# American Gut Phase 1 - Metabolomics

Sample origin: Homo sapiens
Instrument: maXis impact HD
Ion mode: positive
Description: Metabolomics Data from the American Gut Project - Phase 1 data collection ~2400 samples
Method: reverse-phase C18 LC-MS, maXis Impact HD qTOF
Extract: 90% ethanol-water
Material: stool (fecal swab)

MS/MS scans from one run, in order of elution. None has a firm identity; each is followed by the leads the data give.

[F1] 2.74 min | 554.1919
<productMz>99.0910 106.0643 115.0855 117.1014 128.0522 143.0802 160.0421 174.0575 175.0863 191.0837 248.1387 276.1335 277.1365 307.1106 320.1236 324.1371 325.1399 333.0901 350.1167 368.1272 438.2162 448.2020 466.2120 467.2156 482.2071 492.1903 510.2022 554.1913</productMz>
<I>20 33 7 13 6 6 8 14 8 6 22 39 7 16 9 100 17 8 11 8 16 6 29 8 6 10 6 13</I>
<ion>"C5H11N2+" "C7H8N+" "C5H11N2O+" "C5H13N2O+" "C6H10NS+" "C6H11N2O2+" "C6H10NO2S+" "C7H12NO2S+" "C10H11N2O+" "" "C13H18N3O2+" "C14H18N3O3+" "" "" "" "" "" "" "" "" "C20H32N5O4S+ (C3O5 lost)" "" "C21H32N5O5S+ (C2O4 lost)" "" "C21H32N5O6S+ (C2O3 lost)" "C22H30N5O6S+ (CH2O3 lost)" "C22H32N5O7S+ (CO2 lost)" "precursor"</ion>
Annotation: Ion C23H32N5O9S+, likely [M+H]+ of C23H31N5O9S; structure open. Class: Carboxylic acids and derivatives.
Chance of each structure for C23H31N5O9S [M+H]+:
  CCN(CCNC(=O)NC(C(=O)NC(C(=O)O)C1NC(C(=O)O)C(C)(C)S1)c1ccccc1)C(=O)C(=O)O, p=0.28
  other, p=0.72

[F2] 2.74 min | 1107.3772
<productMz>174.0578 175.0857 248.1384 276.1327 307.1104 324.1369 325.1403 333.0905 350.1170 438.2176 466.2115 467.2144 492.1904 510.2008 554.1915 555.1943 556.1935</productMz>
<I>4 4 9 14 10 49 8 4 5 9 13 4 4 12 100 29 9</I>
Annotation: Best ion formula, uncertain: C46H63N10O18S2+. Another ion of the same compound would help confirm this. Some main peaks are unassigned, so the spectrum may be mixed.

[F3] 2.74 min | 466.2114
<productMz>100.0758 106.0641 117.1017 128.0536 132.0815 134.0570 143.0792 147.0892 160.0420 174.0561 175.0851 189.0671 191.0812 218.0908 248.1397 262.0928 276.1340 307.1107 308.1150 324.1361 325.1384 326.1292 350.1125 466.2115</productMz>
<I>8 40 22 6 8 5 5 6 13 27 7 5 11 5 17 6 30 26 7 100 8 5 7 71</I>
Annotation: Low-mass fragments fit 117.1017 C5H13N2O+, 106.0641 C7H8N+, 100.0758 C5H10NO+. No formula scored well. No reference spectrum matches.

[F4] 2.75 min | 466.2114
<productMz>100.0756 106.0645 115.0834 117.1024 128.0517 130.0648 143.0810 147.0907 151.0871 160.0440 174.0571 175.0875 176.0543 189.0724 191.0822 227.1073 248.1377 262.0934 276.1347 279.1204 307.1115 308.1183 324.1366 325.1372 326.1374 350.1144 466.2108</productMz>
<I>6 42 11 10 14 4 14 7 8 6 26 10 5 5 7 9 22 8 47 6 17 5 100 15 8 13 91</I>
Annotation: Low-mass fragments fit 147.0907 C9H11N2+, 117.1024 C5H13N2O+, 106.0645 C7H8N+, 100.0756 C5H10NO+. No formula scored well. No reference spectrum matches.

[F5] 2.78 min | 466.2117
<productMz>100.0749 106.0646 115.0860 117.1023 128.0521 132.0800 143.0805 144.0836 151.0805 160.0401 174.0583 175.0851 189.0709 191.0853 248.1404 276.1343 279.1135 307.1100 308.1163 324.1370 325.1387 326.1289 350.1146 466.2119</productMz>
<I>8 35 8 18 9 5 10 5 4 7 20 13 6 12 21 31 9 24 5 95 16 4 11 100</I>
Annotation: Low-mass fragments fit 143.0805 C6H11N2O2+, 132.0800 C9H10N+, 117.1023 C5H13N2O+, 115.0860 C5H11N2O+, 106.0646 C7H8N+. Candidate ion formulas, none certain: C21H32N5O5S+ (score 0.08, explains 97%). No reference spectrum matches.

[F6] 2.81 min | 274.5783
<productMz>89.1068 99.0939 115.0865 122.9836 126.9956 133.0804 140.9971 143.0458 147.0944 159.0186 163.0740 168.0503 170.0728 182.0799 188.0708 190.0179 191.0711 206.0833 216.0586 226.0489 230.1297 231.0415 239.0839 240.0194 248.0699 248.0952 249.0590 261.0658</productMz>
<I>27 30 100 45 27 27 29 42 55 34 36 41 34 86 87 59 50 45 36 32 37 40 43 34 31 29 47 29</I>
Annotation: No formula scored well. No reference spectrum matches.

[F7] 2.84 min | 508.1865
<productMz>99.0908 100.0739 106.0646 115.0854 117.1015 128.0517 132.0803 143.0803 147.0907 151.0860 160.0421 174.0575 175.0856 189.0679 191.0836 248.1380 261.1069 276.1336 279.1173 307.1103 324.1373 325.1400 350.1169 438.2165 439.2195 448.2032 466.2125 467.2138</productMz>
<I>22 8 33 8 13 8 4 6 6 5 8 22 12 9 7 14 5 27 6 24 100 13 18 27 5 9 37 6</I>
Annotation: Low-mass fragments fit 147.0907 C9H11N2+, 143.0803 C6H11N2O2+, 117.1015 C5H13N2O+, 115.0854 C5H11N2O+, 106.0646 C7H8N+, 99.0908 C5H11N2+. No formula scored well. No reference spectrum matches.

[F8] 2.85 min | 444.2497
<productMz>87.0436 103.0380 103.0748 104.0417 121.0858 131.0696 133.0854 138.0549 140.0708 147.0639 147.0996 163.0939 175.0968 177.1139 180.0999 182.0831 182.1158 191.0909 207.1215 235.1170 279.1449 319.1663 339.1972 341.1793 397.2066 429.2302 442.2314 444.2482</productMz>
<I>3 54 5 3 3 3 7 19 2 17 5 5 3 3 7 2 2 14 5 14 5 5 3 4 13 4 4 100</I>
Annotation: Low-mass fragments fit 138.0549 C7H8NO2+, 121.0858 C5H13O3+, 103.0380 C4H7O3+, 87.0436 C4H7O2+. No formula scored well. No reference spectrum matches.

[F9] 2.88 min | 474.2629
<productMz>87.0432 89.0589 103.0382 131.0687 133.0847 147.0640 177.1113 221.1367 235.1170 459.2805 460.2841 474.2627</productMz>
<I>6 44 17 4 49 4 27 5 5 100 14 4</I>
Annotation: Low-mass fragments fit 103.0382 C4H7O3+, 89.0589 C4H9O2+, 87.0432 C4H7O2+. Often a marker: 89.0589 (polyethylene glycol unit); isomers are possible. No formula scored well. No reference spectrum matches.

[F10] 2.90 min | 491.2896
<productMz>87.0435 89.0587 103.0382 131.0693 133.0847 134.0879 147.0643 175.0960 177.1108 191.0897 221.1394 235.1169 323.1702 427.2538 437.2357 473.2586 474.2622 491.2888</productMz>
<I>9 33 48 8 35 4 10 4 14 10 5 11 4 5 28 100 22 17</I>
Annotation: Best ion formula, uncertain: C28H44O5P+. The call may need more than this one scan.

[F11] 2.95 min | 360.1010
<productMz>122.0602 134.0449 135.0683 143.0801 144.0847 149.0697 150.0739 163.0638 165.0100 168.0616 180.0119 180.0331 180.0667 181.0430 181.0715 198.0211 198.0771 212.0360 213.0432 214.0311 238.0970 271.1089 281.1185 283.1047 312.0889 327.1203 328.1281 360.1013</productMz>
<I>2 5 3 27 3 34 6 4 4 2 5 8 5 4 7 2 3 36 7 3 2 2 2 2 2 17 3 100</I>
<ion>"C7H8NO+" "C4H8NO4+" "" "C6H11N2O2+" "" "C8H9N2O+ from *c1nc2ccc(OC)cc2[nH]1" "" "" "C7H5N2OS+ (C10H13NO3 lost)" "" "" "" "C12H8N2+•" "C8H9N2OS+ from *Sc1nc2ccc(OC)cc2[nH]1" "C9H11NO3+•" "C8H8NO3S+ (C9H10N2O lost)" "" "C9H10NO3S+ from *SCc1ncc(C(=O)O)c(OC)c1C" "" "C12H8NOS+ (C5H10N2O3 lost)" "C14H12N3O+ (C3H6O3S lost)" "" "" "C16H15N2O3+ (CH3NOS lost)" "" "C17H17N3O4+•" "C17H18N3O4+ (S lost)" "precursor"</ion>
Annotation: Likely Omeprazole sulfide 5-carboxylic acid, COc1ccc2nc(SCc3ncc(C(=O)O)c(OC)c3C)[nH]c2c1 (C17H17N3O4S, [M+H]+). Class: Benzimidazoles.
Chance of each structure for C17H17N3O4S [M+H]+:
  Omeprazole sulfide 5-carboxylic acid, COc1ccc2nc(SCc3ncc(C(=O)O)c(OC)c3C)[nH]c2c1, p=0.89
  other, p=0.11

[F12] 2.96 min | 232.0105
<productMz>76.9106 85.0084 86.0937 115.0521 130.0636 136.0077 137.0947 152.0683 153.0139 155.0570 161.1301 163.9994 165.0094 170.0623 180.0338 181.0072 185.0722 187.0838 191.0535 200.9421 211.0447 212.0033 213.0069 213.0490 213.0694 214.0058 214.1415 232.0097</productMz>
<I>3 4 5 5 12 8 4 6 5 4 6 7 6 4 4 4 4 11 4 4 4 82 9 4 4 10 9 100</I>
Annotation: Mass differences fit HF to 212.0033. No formula scored well. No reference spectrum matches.

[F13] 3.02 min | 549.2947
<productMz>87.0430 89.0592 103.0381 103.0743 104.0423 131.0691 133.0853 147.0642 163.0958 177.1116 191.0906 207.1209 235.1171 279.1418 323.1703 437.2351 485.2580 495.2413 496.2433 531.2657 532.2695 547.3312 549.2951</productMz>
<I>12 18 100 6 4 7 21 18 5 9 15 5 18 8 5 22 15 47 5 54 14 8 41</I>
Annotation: Low-mass fragments fit 103.0381 C4H7O3+, 89.0592 C4H9O2+, 87.0430 C4H7O2+. Often a marker: 89.0592 (polyethylene glycol unit); isomers are possible. No formula scored well. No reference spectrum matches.

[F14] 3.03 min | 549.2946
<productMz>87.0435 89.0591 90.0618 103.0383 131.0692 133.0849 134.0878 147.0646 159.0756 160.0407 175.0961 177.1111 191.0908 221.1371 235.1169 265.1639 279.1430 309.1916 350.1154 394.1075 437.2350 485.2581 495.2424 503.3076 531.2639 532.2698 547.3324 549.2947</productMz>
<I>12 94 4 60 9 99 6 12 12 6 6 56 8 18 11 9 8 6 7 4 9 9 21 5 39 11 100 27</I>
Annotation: Low-mass fragments fit 159.0756 C6H11N2O3+, 103.0383 C4H7O3+, 89.0591 C4H9O2+, 87.0435 C4H7O2+. Often a marker: 89.0591 (polyethylene glycol unit); isomers are possible. No formula scored well. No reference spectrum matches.

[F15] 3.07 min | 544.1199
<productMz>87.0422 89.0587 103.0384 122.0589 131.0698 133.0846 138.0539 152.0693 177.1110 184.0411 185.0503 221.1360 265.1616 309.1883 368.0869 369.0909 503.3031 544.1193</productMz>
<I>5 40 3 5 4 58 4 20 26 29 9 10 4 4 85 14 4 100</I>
<ion>"" "C4H9O2+" "C4H7O3+" "C7H8NO+" "C6H11O3+" "C6H13O3+" "C7H8NO2+" "C8H10NO2+" "" "" "" "" "" "" "" "" "" ""</ion>
Annotation: Tentatively COc1ccnc(CSc2nc3cc(OC(F)F)ccc3n2C2OC(C(=O)O)C(O)C(O)C2O)c1OC or a related isomer (C22H23F2N3O9S, [M+H]+).
Chance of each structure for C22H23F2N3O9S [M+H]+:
  COc1ccnc(CSc2nc3cc(OC(F)F)ccc3n2C2OC(C(=O)O)C(O)C(O)C2O)c1OC, p=0.35
  COc1ccnc(CSc2nc3ccc(OC(F)F)cc3n2C2OC(C(=O)O)C(O)C(O)C2O)c1OC (in silico), p=0.05
  other, p=0.60

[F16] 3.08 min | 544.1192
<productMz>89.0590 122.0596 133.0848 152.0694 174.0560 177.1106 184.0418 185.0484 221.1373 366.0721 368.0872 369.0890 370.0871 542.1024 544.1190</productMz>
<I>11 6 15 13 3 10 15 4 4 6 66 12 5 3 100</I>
<ion>"C4H9O2+" "" "C6H13O3+" "C8H10NO2+" "" "" "" "" "" "" "" "" "" "" "precursor"</ion>
Annotation: Tentatively COc1ccnc(CSc2nc3cc(OC(F)F)ccc3n2C2OC(C(=O)O)C(O)C(O)C2O)c1OC or a related isomer (C22H23F2N3O9S, [M+H]+).
Chance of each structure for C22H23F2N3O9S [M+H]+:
  COc1ccnc(CSc2nc3cc(OC(F)F)ccc3n2C2OC(C(=O)O)C(O)C(O)C2O)c1OC, p=0.35
  COc1ccnc(CSc2nc3ccc(OC(F)F)cc3n2C2OC(C(=O)O)C(O)C(O)C2O)c1OC (in silico), p=0.05
  other, p=0.60

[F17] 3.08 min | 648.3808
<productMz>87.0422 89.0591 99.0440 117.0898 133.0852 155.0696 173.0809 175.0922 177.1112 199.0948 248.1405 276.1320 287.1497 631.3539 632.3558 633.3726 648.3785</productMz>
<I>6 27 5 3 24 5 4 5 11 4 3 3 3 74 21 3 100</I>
<ion>"" "C4H9O2+" "C5H7O2+" "C6H13O2+" "C6H13O3+" "C8H11O3+" "C8H13O4+" "" "" "C10H15O4+" "C18H18N+" "" "" "C28H55O15+ (NH3 lost)" "" "" "precursor"</ion>
Annotation: Ion C28H58NO15+, likely [M+NH4]+ of C28H54O15; structure open.
Chance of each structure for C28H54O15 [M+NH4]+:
  OCCOCCOCCOCCOCCOCCOC1COC2C(OCCOCCOCCOCCOCCO)COC12 (in silico), p=0.08
  O=C(O)CCCCC(=O)OCCOCCOCCOCCOCCOCCOCCOCCOCCOCCOCCO, p=0.05
  other, p=0.87

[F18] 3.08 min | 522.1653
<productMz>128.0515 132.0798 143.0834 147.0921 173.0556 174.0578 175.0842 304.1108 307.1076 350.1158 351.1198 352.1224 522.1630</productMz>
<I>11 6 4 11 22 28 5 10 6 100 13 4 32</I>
<ion>"C6H10NS+" "C9H10N+" "" "" "C6H9N2O4+" "C7H12NO2S+" "" "" "" "C16H20N3O4S+ (C6H8N2O4 lost)" "" "" "precursor"</ion>
Annotation: Ion C22H28N5O8S+, likely [M+H]+ of C22H27N5O8S; structure open. Class: Carboxylic acids and derivatives.
Chance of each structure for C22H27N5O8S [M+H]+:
  CC1(C)SC(CNC(=O)C(NC(=O)N2CCN(CC(=O)O)C(=O)C2=O)c2ccccc2)NC1C(=O)O (in silico), p=0.19
  other, p=0.81

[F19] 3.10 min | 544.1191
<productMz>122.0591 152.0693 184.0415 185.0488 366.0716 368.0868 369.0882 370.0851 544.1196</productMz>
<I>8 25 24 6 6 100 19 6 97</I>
<ion>"C7H8NO+" "C8H10NO2+" "" "" "" "" "" "" "precursor"</ion>
Annotation: Tentatively COc1ccnc(CSc2nc3cc(OC(F)F)ccc3n2C2OC(C(=O)O)C(O)C(O)C2O)c1OC or a related isomer (C22H23F2N3O9S, [M+H]+). This scan alone may not settle the call.
Chance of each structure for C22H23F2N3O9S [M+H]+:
  COc1ccnc(CSc2nc3cc(OC(F)F)ccc3n2C2OC(C(=O)O)C(O)C(O)C2O)c1OC, p=0.25
  COc1ccnc(CSc2nc3ccc(OC(F)F)cc3n2C2OC(C(=O)O)C(O)C(O)C2O)c1OC (in silico), p=0.04
  other, p=0.71
